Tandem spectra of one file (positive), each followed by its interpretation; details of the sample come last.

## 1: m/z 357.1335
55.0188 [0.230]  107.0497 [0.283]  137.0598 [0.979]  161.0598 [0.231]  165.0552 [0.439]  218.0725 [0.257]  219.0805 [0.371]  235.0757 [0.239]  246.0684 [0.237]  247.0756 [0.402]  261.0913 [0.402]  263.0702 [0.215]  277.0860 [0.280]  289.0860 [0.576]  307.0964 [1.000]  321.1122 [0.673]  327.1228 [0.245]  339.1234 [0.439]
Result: Likely formula C20H20O6 ([M+H]+, ion C20H21O6+). (p = 0.80). Energy setting: 27.5.
Possible structures for C20H20O6 [M+H]+ (probability): Balanophonin, COc1cc(C2Oc3c(OC)cc(C=CC=O)cc3C2CO)ccc1O: 0.43; COc1cc2c(cc1O)-c1c(OC)cc(C=CC=O)cc1C(CO)C2O: 0.04; not listed: 0.53
Peak assignments: 55.0188 = C3H3O+; 107.0497 = C7H7O+; 137.0598 = C8H9O2+; 161.0598 = C10H9O2+; 165.0552 = C9H9O3+; 218.0725 = C16H10O+•; 219.0805 = C16H11O+; 235.0757 = C16H11O2+; 246.0684 = C17H10O2+•; 247.0756 = C17H11O2+; 261.0913 = C18H13O2+ (loss of C2H8O4); 263.0702 = C17H11O3+ (loss of C3H10O3); 277.0860 = C18H13O3+ (loss of C2H8O3); 289.0860 = C19H13O3+ (loss of CH8O3); 321.1122 = C20H17O4+ (loss of 2 H2O); 327.1228 = C19H19O5+ (loss of CH2O); 339.1234 = C20H19O5+ (loss of H2O)

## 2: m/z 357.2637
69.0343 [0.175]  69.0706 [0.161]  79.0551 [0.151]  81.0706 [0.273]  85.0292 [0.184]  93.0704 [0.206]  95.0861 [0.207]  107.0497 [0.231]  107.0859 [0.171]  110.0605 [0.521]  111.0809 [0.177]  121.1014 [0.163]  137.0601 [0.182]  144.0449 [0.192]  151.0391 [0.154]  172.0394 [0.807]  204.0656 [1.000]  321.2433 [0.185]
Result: Mass differences fit 2 H2O to 321.2433. Low-mass fragments fit 151.0391 C8H7O3+, 137.0601 C8H9O2+, 121.1014 C9H13+, 111.0809 C7H11O+, 110.0605 C6H8NO+, 107.0859 C8H11+, 107.0497 C7H7O+, 95.0861 C7H11+, 93.0704 C7H9+, 85.0292 C4H5O2+, 81.0706 C6H9+, 69.0706 C5H9+. No formula scored well. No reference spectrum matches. Energy setting: 27.5.

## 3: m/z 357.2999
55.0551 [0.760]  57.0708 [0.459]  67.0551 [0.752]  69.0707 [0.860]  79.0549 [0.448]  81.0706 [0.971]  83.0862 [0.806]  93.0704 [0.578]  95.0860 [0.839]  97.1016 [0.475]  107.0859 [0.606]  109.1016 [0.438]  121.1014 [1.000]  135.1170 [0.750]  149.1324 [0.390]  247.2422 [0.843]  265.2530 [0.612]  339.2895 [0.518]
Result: A weak lead: MG 18:1, C21H40O4, [M+H]+. (p = 0.51). Energy setting: 27.5.
Peak assignments: 55.0551 = C4H7+; 57.0708 = C4H9+; 67.0551 = C5H7+; 69.0707 = C5H9+; 79.0549 = C6H7+; 81.0706 = C6H9+; 83.0862 = C6H11+; 93.0704 = C7H9+; 95.0860 = C7H11+; 97.1016 = C7H13+; 107.0859 = C8H11+; 109.1016 = C8H13+; 121.1014 = C9H13+; 135.1170 = C10H15+; 149.1324 = C11H17+; 247.2422 = C18H31+; 265.2530 = C18H33O+ (loss of C3H8O3); 339.2895 = C21H39O3+ (loss of H2O)

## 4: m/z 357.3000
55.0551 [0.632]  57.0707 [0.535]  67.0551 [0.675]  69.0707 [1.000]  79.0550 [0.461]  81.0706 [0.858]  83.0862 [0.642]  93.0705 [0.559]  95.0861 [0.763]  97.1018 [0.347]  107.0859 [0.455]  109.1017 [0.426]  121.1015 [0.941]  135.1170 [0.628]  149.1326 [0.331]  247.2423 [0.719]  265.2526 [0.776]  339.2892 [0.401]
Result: A weak lead: MG 18:1, C21H40O4, [M+H]+. (p = 0.51). Energy setting: 27.5.
Peak assignments: 55.0551 = C4H7+; 57.0707 = C4H9+; 67.0551 = C5H7+; 69.0707 = C5H9+; 79.0550 = C6H7+; 81.0706 = C6H9+; 83.0862 = C6H11+; 93.0705 = C7H9+; 95.0861 = C7H11+; 97.1018 = C7H13+; 107.0859 = C8H11+; 109.1017 = C8H13+; 121.1015 = C9H13+; 135.1170 = C10H15+; 149.1326 = C11H17+; 247.2423 = C18H31+; 265.2526 = C18H33O+ (loss of C3H8O3)

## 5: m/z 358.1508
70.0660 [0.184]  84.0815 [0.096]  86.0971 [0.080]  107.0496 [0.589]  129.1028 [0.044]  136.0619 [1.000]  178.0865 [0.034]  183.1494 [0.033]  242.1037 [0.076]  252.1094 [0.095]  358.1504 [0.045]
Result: [M+H]+ of C17H19N5O4; a weak lead is OCC1OC(n2cnc3c(NCc4ccc(O)cc4)ncnc32)CC1O or something close to it. (p = 0.52). Energy setting: 27.5.
Possible structures for C17H19N5O4 [M+H]+ (probability): OCC1OC(n2cnc3c(NCc4ccc(O)cc4)ncnc32)CC1O: 0.41; not listed: 0.59
Peak assignments: 70.0660 = C4H8N+; 84.0815 = C5H10N+; 86.0971 = C5H12N+; 107.0496 = C7H7O+; 129.1028 = C6H13N2O+; 136.0619 = C5H6N5+; 242.1037 = C12H12N5O+; 252.1094 = C10H14N5O3+; 358.1504 = C17H20N5O4+ precursor

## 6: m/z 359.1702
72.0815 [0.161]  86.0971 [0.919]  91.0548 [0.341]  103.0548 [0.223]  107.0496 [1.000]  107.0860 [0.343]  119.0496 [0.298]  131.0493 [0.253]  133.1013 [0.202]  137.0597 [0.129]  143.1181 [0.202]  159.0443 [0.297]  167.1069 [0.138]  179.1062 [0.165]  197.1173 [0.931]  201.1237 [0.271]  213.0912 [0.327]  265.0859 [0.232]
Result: Mass differences fit C6H10O5 to 197.1173, C6H12O6 to 179.1062. Low-mass fragments fit 143.1181 C7H15N2O+, 133.1013 C10H13+, 107.0860 C8H11+, 107.0496 C7H7O+, 103.0548 C8H7+, 91.0548 C7H7+, 86.0971 C5H12N+, 72.0815 C4H10N+. Commonly read as 91.0548 (benzyl or tropylium), 86.0971 (leucine or isoleucine immonium), though other structures fit. No formula scored well. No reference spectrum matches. Energy setting: 27.5.

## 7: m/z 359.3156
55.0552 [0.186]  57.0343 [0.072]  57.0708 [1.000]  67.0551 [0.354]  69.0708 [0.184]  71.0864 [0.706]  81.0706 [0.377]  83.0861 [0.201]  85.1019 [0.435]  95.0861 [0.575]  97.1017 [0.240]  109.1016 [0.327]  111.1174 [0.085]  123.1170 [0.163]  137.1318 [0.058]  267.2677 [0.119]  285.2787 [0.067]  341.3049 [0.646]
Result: Likely the lipid MG 18:0 (C21H42O4, [M+H]+). (p = 0.75). Energy setting: 27.5.
Peak assignments: 55.0552 = C4H7+; 57.0343 = C3H5O+; 57.0708 = C4H9+; 67.0551 = C5H7+; 69.0708 = C5H9+; 71.0864 = C5H11+; 81.0706 = C6H9+; 83.0861 = C6H11+; 85.1019 = C6H13+; 95.0861 = C7H11+; 97.1017 = C7H13+; 109.1016 = C8H13+; 111.1174 = C8H15+; 123.1170 = C9H15+; 285.2787 = C18H37O2+ (loss of C3H6O2)

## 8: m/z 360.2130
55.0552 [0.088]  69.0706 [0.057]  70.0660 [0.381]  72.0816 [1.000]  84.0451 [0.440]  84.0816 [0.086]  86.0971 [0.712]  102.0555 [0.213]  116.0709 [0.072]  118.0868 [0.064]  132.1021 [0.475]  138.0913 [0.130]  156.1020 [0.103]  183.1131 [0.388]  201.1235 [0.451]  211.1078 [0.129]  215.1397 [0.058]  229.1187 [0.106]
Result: [M+H]+ of C16H29N3O6; a weak lead is Glu-Val-Leu, CC(C)CC(NC(=O)C(NC(=O)C(N)CCC(=O)O)C(C)C)C(=O)O or something close to it. (p = 0.52). Energy setting: 27.5.
Possible structures for C16H29N3O6 [M+H]+ (probability): Glu-Val-Ile, CCC(C)C(NC(=O)C(NC(=O)C(N)CCC(=O)O)C(C)C)C(=O)O: 0.30; Glu-Val-Leu, CC(C)CC(NC(=O)C(NC(=O)C(N)CCC(=O)O)C(C)C)C(=O)O: 0.10; not listed: 0.60
Peak assignments: 55.0552 = C4H7+; 69.0706 = C5H9+; 70.0660 = C4H8N+; 72.0816 = C4H10N+; 84.0451 = C4H6NO+; 84.0816 = C5H10N+; 86.0971 = C5H12N+; 102.0555 = C4H8NO2+; 116.0709 = C5H10NO2+; 118.0868 = C5H12NO2+; 132.1021 = C6H14NO2+; 138.0913 = C8H12NO+; 156.1020 = C8H14NO2+; 183.1131 = C9H15N2O2+; 201.1235 = C9H17N2O3+; 211.1078 = C10H15N2O3+; 215.1397 = C10H19N2O3+; 229.1187 = C10H17N2O4+

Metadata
Organism listed for the study: Bletilla striata
Mass spectrometer: Q Exactive
Study: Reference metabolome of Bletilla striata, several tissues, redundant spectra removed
